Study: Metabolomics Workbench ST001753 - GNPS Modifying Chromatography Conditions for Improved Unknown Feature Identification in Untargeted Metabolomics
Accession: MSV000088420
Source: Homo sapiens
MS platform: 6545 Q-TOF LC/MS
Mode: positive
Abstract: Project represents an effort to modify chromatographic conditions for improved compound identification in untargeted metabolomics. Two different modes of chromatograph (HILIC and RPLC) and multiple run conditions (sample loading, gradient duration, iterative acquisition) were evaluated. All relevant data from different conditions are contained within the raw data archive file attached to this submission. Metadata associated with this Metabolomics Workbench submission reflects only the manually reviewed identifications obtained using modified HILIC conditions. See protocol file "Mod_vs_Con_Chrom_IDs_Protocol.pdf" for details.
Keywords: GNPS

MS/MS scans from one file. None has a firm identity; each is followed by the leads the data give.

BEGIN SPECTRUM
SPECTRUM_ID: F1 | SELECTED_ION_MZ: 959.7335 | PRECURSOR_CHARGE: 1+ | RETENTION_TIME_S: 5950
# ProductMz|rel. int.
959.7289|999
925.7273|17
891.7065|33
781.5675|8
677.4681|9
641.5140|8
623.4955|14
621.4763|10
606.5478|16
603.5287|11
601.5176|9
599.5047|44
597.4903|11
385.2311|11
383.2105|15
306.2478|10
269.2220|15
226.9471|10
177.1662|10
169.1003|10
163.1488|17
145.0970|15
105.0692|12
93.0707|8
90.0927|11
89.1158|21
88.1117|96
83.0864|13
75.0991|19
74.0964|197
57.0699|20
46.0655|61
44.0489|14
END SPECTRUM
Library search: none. Formula: undetermined. Small ions: 145.0970 C6H13N2O2+, 105.0692 C8H9+, 88.1117 C5H14N+, 74.0964 C4H12N+, 57.0699 C4H9+, 46.0655 C2H8N+, 44.0489 C2H6N+.

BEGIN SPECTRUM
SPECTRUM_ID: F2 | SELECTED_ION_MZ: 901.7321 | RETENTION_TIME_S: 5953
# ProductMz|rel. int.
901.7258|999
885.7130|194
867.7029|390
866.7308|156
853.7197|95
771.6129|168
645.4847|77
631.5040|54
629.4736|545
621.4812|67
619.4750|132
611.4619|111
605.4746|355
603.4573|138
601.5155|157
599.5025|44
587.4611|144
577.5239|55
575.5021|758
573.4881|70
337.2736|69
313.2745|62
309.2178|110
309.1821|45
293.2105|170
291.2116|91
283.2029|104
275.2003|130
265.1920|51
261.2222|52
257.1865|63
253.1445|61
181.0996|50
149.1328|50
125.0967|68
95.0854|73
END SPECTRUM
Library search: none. Formula: undetermined. Small ions: 149.1328 C11H17+, 95.0854 C7H11+.

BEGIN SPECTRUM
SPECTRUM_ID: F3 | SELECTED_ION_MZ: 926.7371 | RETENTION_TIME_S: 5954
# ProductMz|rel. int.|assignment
926.7396|472|precursor
909.7050|156|
892.7237|54|
892.7000|77|C56H94NO7+ (loss of CH6O)
891.7151|422|
795.6092|181|C50H83O7+ (loss of C7H17NO)
630.4772|73|
629.4754|999|C39H65O6+
627.4535|59|
617.5108|61|C39H69O5+
611.4689|203|
611.4089|43|
603.5377|64|
600.5064|194|
599.5004|626|C39H67O4+
597.4902|75|
459.3456|56|C29H47O4+
441.3283|47|
387.3220|57|
337.2710|174|
313.2747|50|
306.1850|57|C21H24NO+
293.2077|205|
275.1997|225|C18H27O2+
252.2779|41|
245.2268|43|C18H29+
241.1894|43|
187.1473|52|C14H19+
177.1247|43|
173.0921|43|
125.0931|103|
100.1108|42|
93.0712|90|
81.0699|53|C6H9+
69.0314|67|
60.0808|56|
END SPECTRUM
Ion formula probably C57H100NO8+.
